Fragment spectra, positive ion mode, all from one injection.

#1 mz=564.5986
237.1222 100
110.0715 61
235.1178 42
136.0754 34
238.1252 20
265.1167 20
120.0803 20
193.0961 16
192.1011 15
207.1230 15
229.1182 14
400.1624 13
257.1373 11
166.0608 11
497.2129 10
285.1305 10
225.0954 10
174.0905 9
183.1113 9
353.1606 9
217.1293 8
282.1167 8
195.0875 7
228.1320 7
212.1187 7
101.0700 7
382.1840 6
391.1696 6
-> By mass alone: 136.0754 C8H10NO+, 120.0803 C8H10N+, 101.0700 C4H9N2O+. Formula: undetermined. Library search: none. Retention 211 s.

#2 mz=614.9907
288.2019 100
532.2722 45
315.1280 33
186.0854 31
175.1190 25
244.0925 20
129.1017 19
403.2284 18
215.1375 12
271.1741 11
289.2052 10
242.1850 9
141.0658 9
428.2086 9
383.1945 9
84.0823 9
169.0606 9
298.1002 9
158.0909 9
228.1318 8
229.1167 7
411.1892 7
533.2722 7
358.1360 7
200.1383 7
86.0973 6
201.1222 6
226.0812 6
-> By mass alone: 169.0606 C7H9N2O3+, 141.0658 C6H9N2O2+, 129.1017 C6H13N2O+. Formula: undetermined. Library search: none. Retention 214 s.

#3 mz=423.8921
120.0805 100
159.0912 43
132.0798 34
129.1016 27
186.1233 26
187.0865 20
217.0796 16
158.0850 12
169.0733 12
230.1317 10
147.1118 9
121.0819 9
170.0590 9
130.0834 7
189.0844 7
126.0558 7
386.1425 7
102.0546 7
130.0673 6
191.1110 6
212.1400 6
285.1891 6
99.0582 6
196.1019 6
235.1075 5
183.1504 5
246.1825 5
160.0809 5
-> By mass alone: 159.0912 C10H11N2+, 147.1118 C6H15N2O2+, 132.0798 C9H10N+, 120.0805 C8H10N+, 102.0546 C4H8NO2+. Formula: undetermined. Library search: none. Retention 221 s.

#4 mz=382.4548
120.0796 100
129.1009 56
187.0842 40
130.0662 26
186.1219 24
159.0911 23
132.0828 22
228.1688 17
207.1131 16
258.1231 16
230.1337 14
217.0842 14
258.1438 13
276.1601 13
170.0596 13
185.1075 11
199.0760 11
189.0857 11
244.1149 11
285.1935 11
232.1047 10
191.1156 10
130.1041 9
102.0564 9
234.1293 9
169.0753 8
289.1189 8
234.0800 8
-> By mass alone: 159.0911 C10H11N2+. Formula: undetermined. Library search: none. Retention 221 s.

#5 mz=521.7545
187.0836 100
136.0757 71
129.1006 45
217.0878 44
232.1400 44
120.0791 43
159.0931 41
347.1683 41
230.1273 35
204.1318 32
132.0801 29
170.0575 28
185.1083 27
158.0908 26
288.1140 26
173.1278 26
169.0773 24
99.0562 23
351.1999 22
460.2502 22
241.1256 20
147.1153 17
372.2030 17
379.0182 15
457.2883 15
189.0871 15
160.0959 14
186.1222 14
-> By mass alone: 173.1278 C8H17N2O2+, 136.0757 C8H10NO+, 132.0801 C9H10N+. Formula: undetermined. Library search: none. Retention 222 s.

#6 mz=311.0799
156.0759 100 (C6H10N3O2+)
108.0442 41 (C6H6NO+)
156.0102 29 (C6H6NO2S+)
311.0800 18 (precursor)
245.1033 16 (C12H13N4O2+ loss of H2O2S)
154.0607 14 (C6H8N3O2+)
218.0214 13 (C6H8N3O4S+ loss of C6H7N)
173.0578 12 (C9H7N3O+•)
92.0505 10
157.0785 7
230.0778 7
141.0524 7
155.0663 5
127.0487 3
157.0463 3
140.0453 2
126.0656 2
174.0584 2
109.0476 2
246.1041 2
93.0555 2
110.0619 2
158.0791 2
139.0422 2
236.0329 1
157.0165 1
110.0343 1
173.0911 1
-> Likely Sulfadimethoxine, COc1cc(NS(=O)(=O)c2ccc(N)cc2)nc(OC)n1 (C12H14N4O4S, [M+H]+). Confidence 0.78. Retention 229 s.
Chance of each structure for C12H14N4O4S [M+H]+: Sulfadimethoxine, COc1cc(NS(=O)(=O)c2ccc(N)cc2)nc(OC)n1: 78%; sulphamoprine, COc1cc(OC)nc(NS(=O)(=O)c2ccc(N)cc2)n1: 9%; Sulfadoxine, COc1ncnc(NS(=O)(=O)c2ccc(N)cc2)c1OC: 5%; none of these: 8%

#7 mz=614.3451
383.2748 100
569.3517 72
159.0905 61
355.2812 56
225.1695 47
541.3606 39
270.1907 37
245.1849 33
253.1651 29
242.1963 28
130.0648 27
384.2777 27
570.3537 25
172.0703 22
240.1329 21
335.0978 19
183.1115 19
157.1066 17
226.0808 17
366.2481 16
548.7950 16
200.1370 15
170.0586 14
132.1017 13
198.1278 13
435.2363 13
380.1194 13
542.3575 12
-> By mass alone: 172.0703 C6H10N3O3+, 159.0905 C10H11N2+, 132.1017 C6H14NO2+, 130.0648 C9H8N+. Formula: undetermined. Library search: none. Retention 238 s.

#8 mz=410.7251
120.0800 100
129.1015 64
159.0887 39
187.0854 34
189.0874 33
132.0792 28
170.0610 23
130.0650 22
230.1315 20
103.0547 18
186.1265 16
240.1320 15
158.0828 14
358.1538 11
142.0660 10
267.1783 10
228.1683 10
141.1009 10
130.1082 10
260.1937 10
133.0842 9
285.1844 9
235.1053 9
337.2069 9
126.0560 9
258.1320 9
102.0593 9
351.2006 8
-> By mass alone: 130.0650 C9H8N+, 120.0800 C8H10N+. Formula: undetermined. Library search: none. Retention 241 s.

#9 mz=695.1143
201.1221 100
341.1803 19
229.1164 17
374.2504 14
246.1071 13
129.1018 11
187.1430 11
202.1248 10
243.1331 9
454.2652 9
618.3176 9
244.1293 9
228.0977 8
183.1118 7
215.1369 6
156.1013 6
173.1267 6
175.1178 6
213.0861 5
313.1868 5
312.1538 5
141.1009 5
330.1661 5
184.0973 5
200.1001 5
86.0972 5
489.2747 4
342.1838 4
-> By mass alone: 156.1013 C8H14NO2+, 129.1018 C6H13N2O+. Formula: undetermined. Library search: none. Retention 250 s.

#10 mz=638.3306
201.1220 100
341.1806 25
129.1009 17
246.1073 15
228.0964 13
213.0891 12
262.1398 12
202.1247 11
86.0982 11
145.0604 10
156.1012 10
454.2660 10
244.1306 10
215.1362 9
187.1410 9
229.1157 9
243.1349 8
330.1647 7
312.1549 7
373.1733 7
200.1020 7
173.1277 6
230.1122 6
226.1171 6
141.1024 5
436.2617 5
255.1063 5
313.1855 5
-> By mass alone: 156.1012 C8H14NO2+, 145.0604 C5H9N2O3+, 141.1024 C7H13N2O+. Formula: undetermined. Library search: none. Retention 251 s.

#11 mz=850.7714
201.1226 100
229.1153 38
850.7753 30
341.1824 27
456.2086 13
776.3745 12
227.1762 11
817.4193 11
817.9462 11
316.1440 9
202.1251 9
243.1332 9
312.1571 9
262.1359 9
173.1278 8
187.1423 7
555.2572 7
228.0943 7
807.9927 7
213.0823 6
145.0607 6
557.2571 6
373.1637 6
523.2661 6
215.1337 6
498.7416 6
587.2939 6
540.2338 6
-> By mass alone: 173.1278 C8H17N2O2+, 145.0607 C5H9N2O3+. Formula: undetermined. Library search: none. Retention 252 s.

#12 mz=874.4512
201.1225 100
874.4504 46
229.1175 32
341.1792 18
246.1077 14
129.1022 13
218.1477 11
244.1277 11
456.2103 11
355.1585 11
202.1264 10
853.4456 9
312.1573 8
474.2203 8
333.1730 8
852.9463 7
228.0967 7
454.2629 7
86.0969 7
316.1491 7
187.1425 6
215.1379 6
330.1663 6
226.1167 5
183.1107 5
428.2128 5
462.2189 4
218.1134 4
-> By mass alone: 129.1022 C6H13N2O+, 86.0969 C5H12N+. Formula: undetermined. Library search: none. Retention 254 s.

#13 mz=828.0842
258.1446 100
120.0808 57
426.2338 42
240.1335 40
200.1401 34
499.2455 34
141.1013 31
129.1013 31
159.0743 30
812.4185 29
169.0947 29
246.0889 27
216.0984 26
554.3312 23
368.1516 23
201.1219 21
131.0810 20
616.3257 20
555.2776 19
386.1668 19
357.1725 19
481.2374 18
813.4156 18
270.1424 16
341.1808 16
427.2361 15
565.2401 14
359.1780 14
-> By mass alone: 131.0810 C5H11N2O2+, 120.0808 C8H10N+. Formula: undetermined. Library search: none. Retention 290 s.

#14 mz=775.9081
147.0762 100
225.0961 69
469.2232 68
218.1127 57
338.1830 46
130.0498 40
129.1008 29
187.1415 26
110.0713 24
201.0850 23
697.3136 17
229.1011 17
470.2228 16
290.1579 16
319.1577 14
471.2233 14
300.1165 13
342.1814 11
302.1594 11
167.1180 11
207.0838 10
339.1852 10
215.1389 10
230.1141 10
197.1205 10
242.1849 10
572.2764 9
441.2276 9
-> By mass alone: 167.1180 C9H15N2O+, 147.0762 C5H11N2O3+, 130.0498 C5H8NO3+. Formula: undetermined. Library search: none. Retention 307 s.

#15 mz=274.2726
274.2724 100 (precursor)
256.2621 29 (C16H34NO+ loss of H2O)
106.0854 8 (C4H12NO2+)
237.1432 8
102.0905 7 (C5H12NO+)
230.2379 5
257.2621 4
212.2395 4
195.1335 3
91.0554 3
125.0269 2
231.2498 2
210.2181 2
181.0356 2
88.0840 2
165.0941 2
121.0639 2
147.0742 2
197.2252 2 (C14H29+ loss of C2H7NO2)
212.0817 2
218.1151 2
204.9371 2
240.9737 2
-> Composition C16H36NO2+; not identified further. A better scan would help confirm this. Confidence 0.90. Retention 313 s.
Chance of each structure: Palmitic acid, CCCCCCCCCCCCCCCC(=O)O as [M+NH4]+: 27%; Lauryldiethanolamine, CCCCCCCCCCCCN(CCO)CCO as [M+H]+: 11%; none of these: 62%

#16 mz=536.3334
184.0722 100 (C5H15NO4P+)
104.1082 16
518.3210 11 (C26H49NO7P+ loss of H2O)
185.0778 9
232.1452 7
86.0955 6 (C5H12N+)
125.0034 6
253.1092 6
473.2835 6
519.3249 6
152.0460 5 (C4H11NO3P+)
229.0738 5
163.1426 5
453.2927 4
143.0064 4
332.1571 4
202.1055 4
436.1227 4
305.1514 4 (C14H26O5P+)
389.2129 4
487.9317 4
84.0431 4
105.1147 4
239.9895 4
372.8311 4
401.0178 4
56.9508 4
318.8409 4
-> Tentatively CCCCCC=CCC=CCCCCCCCC(=O)OCC(COP(=O)([O-])OCC[N+](C)(C)C)OO or a related isomer (C26H50NO8P, [M+H]+). Confidence 0.50. Retention 318 s.

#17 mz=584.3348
184.0730 100 (C5H15NO4P+)
525.2604 17 (C27H42O8P+ loss of C3H9N)
104.1067 12 (C5H14NO+)
523.2361 8
412.9384 8
285.9514 8
217.1436 8 (C11H21O4+)
185.0732 7
468.9585 7
160.1200 7
124.9991 7 (C2H6O4P+)
222.1236 7 (C9H21NO3P+)
267.1505 7
343.1723 7
568.1974 6
257.0684 6
145.1058 6
274.9370 6
183.1399 6
254.9644 6
307.0546 6
566.3224 6 (C30H49NO7P+ loss of H2O)
550.2627 6
226.1251 6
525.4241 6
515.1744 6
567.3243 6
353.2281 5
-> Tentative composition C30H51NO8P+. Confidence 0.54. Retention 330 s.

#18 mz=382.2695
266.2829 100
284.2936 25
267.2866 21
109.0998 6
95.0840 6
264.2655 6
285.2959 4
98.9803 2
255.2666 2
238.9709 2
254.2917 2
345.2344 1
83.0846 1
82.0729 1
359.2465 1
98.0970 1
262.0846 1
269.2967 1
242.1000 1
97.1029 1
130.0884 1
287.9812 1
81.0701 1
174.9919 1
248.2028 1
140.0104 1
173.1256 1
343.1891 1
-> Composition C18H41NO5P+; not identified further. Retention 359 s.

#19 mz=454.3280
184.0734 100 (C5H15NO4P+)
104.1058 53 (C5H14NO+)
124.9997 36 (C2H6O4P+)
454.3263 29 (precursor)
181.0238 18
452.3076 14
240.0944 10
185.0727 9
140.0662 7
219.1725 6
166.0793 5
319.1127 5
162.1019 5
310.1508 5
190.9631 5
86.0970 5 (C5H12N+)
425.8834 4
421.2250 4
143.0095 4 (C2H8O5P+)
325.7835 4
267.1249 4
237.1023 4
367.1715 4
98.9846 4
239.1468 4
242.0942 4
255.2113 4
311.2704 4
-> Tentatively the lipid LPC O-14:0 (C22H48NO6P, [M+H]+). A better scan would help confirm this. Confidence 0.55. Retention 367 s.

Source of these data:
Organism or sample type: Mus musculus
Acquired on: impact
Extract: methanol-water (1:1)
Material: caecum tissue
Method: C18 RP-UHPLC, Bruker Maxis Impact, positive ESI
Health: colorectal cancer
Data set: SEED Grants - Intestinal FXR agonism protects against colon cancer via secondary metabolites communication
